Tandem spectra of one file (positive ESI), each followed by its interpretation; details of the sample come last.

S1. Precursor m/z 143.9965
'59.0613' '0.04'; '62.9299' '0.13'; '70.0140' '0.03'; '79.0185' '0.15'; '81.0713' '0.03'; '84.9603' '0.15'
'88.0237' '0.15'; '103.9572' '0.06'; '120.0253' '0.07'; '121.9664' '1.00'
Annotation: Reads as inorganic or metal-containing ion. This scan alone may not settle the call. It comes off at 1.9 min.

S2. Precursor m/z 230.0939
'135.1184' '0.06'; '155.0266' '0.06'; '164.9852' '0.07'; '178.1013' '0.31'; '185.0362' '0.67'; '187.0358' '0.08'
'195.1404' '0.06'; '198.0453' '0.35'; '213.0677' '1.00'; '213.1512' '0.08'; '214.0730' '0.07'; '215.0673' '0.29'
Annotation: Mass differences fit NH3 to 213.0677, C2H7N to 185.0362. Tentative formulas, best first: C11H17ClNO2+ (65% of fragment height). Top candidate: [M+H]+ of C11H16ClNO2. Under C11H17ClNO2+: fragment formulas: 213.0677 C11H14ClO2+, 185.0362 C9H10ClO2+, 155.0266 C8H8ClO+, 135.1184 C10H15+. It comes off at 4.7 min.

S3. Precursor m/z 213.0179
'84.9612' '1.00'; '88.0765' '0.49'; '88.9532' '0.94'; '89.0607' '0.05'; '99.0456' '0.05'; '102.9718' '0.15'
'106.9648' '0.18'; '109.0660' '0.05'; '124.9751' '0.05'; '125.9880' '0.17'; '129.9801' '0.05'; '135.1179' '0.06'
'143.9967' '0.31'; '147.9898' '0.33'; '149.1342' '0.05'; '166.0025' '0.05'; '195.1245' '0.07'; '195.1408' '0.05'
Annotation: Small ions: 89.0607 C4H9O2+. It comes off at 4.8 min.

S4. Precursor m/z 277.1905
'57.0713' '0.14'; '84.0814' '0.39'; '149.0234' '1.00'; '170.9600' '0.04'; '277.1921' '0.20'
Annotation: Small ions: 84.0814 C5H10N+, 57.0713 C4H9+. It comes off at 5.0 min.

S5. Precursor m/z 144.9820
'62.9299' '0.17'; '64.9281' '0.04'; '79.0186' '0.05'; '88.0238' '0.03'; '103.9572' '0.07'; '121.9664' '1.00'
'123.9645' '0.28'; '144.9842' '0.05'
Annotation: Reads as inorganic or metal-containing ion. It comes off at 5.3 min.

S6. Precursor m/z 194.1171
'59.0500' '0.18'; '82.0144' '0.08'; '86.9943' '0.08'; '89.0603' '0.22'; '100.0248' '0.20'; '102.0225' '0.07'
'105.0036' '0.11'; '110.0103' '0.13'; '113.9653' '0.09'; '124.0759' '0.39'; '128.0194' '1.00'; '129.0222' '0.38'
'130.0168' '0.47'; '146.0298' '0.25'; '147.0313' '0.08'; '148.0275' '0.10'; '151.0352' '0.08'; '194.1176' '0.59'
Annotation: C11H16NO2+; most likely C11H15NO2 as [M+H]+. No structure assigned. Much of the strong signal is not assigned to this ion. It comes off at 6.8 min.

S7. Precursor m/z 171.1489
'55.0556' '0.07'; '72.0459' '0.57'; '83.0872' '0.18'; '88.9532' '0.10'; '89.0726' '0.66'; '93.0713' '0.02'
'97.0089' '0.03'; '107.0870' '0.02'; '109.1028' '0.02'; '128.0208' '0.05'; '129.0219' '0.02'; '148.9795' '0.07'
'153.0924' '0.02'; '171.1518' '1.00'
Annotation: Tentative formulas, best first: C9H19N2O+ (61% of fragment height). Top candidate: [M+H]+ of C9H18N2O. Under C9H19N2O+: main product ions: 89.0726 C3H9N2O+, 83.0872 C6H11+, 72.0459 C3H6NO+, 55.0556 C4H7+. It comes off at 7.1 min.

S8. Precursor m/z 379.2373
'69.0349' '0.08' = C4H5O+; '105.0703' '0.52' = C8H9+; '106.0749' '0.04'; '134.0982' '0.08' = C9H12N+; '162.0937' '0.08'; '188.1434' '1.00' = C13H18N+
'189.1472' '0.16'; '258.1536' '0.03'; '379.2383' '0.69' = precursor
Annotation: Best ion formula, uncertain: C24H31N2O2+. It comes off at 7.3 min.

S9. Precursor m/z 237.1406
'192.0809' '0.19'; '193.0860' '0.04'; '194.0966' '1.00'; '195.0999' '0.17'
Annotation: Tentative formulas, best first: C16H17N2+ (62% of fragment height). It comes off at 7.6 min.

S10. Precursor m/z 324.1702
'72.0822' '0.04' = C4H10N+; '88.0763' '0.99' = C4H10NO+; '89.0803' '0.04'; '192.0837' '0.09'; '194.0965' '0.47' = C14H12N+; '195.1028' '0.09'
'237.1023' '1.00' = C15H13N2O+ loss of C4H9NO; '238.1055' '0.16'
Annotation: C19H22N3O2+; most likely C19H21N3O2 as [M+H]+. No structure assigned. It comes off at 7.6 min.

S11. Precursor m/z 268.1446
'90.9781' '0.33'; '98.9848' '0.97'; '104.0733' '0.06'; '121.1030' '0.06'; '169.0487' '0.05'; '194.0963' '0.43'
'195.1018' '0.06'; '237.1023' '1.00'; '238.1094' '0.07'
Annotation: Mass differences fit CH5N to 237.1023. Small ions: 121.1030 C9H13+. It comes off at 7.6 min.

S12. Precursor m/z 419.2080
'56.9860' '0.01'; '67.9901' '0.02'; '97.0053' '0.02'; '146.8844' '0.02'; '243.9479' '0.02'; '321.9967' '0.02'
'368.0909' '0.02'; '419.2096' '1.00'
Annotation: Ion formula C24H32KN2O2+; adduct and structure open. This ion alone may not settle the call. It comes off at 7.7 min.

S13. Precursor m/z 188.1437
'84.0775' '0.04'; '84.0822' '0.04' = C5H10N+; '84.9612' '0.05'; '88.0229' '0.16'; '88.9541' '0.08'; '92.1156' '0.07'
'105.0704' '0.98' = C8H9+ loss of C5H9N; '106.0745' '0.08'; '117.8817' '0.04'; '121.9676' '0.07'; '123.9656' '0.12'; '149.0254' '0.38'
'153.0932' '0.06'; '164.9851' '0.15'; '166.9829' '0.09'; '186.1291' '0.08'; '188.1435' '1.00' = precursor
Annotation: Best ion formula, uncertain: C13H18N+. It comes off at 7.7 min.

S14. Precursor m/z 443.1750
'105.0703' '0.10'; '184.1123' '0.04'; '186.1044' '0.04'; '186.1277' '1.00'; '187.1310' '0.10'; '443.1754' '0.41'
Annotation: Small ions: 105.0703 C8H9+. Tentative formulas, best first: C22H27N4O4S+ (89% of fragment height). It comes off at 7.7 min.

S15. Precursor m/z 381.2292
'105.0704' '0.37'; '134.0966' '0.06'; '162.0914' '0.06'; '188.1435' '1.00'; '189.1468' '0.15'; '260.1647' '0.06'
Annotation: Small ions: 105.0704 C8H9+. Tentative formulas, best first: C22H29N4O2+ (100% of fragment height). It comes off at 7.7 min.

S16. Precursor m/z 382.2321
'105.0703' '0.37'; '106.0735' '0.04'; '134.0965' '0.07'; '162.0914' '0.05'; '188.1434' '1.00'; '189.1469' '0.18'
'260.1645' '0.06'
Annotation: Small ions: 105.0703 C8H9+. Tentative formulas, best first: C19H32N3O5+ (97% of fragment height). It comes off at 7.7 min.

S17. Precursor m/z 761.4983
'105.0703' '0.33' = C8H9+; '134.0965' '0.12' = C9H12N+; '162.0914' '0.13' = C10H12NO+; '188.1434' '0.48' = C13H18N+; '189.1496' '0.06'; '260.1646' '0.11' = C16H22NO2+
'381.1862' '0.04'; '381.2069' '0.04'; '381.2536' '1.00'; '382.2567' '0.26'
Annotation: C48H65N4O4+; most likely C24H32N2O2 as [2M+H]+. No structure assigned. This ion alone may not settle the call. It comes off at 7.7 min.

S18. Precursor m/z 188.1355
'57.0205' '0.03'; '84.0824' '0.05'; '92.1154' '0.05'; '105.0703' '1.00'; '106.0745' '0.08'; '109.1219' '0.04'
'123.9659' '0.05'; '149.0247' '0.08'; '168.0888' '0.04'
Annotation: Not annotated. It comes off at 7.7 min.

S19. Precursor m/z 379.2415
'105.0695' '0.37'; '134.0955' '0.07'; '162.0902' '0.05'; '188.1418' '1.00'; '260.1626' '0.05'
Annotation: Tentative formulas, best first: C17H35N2O7+ (100% of fragment height). It comes off at 7.7 min.

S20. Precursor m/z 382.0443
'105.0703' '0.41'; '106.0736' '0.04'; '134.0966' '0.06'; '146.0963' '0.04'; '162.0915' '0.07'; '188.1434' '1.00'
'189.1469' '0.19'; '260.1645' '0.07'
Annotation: Small ions: 105.0703 C8H9+. Tentative formulas, best first: C17H18BrFNO3+ (70% of fragment height). It comes off at 7.7 min.

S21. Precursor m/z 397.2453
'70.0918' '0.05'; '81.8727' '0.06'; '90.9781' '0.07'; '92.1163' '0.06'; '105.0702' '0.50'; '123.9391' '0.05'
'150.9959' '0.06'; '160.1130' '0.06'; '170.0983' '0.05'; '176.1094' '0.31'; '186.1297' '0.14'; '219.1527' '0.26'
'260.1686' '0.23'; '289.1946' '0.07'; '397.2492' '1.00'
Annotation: Best ion formula, uncertain: C24H33N2O3+. It comes off at 7.8 min.

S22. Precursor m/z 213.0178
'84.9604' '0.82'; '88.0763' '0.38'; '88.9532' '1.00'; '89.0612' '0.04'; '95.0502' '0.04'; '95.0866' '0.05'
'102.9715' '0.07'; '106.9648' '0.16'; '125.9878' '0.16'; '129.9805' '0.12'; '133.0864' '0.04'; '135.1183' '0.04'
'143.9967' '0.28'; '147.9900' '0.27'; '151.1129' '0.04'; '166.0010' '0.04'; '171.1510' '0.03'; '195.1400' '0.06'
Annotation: No confident match or formula. It comes off at 7.9 min.

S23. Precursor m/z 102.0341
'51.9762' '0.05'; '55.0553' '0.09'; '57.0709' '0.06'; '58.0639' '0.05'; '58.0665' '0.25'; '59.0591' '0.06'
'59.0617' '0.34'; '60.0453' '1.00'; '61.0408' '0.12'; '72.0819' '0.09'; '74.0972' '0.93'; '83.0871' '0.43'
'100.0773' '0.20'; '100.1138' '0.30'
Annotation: Unknown. It comes off at 8.1 min.

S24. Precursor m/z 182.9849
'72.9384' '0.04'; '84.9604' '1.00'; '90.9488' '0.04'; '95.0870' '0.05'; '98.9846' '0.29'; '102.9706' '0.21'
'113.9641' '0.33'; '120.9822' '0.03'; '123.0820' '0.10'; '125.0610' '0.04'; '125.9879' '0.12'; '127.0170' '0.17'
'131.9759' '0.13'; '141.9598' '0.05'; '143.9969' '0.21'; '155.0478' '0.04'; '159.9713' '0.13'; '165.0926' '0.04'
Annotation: Unknown. It comes off at 8.6 min.

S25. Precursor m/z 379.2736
'105.0704' '0.30' = C8H9+; '134.0967' '0.04' = C9H12N+; '188.1435' '1.00' = C13H18N+; '189.1469' '0.14'; '379.2745' '0.43' = precursor
Annotation: C25H35N2O+; most likely C25H34N2O as [M+H]+. No structure assigned. It comes off at 8.7 min.
Structure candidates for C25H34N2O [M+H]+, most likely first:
N-phenyl-N-[1-(2-phenylethyl)piperidin-4-yl]hexanamide, CCCCCC(=O)N(c1ccccc1)C1CCN(CCc2ccccc2)CC1 12%
CCC(=O)N(c1c(C)cccc1CC)C1CCN(CCc2ccccc2)CC1 5%
none of these 83%

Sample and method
Study organism: Law enforcement seizures, Powder
Study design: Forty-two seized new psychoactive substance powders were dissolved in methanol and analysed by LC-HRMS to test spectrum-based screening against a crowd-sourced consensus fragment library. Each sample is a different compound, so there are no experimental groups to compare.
Extract: methanol
Material: seized new psychoactive substance powder dissolved in methanol
Title: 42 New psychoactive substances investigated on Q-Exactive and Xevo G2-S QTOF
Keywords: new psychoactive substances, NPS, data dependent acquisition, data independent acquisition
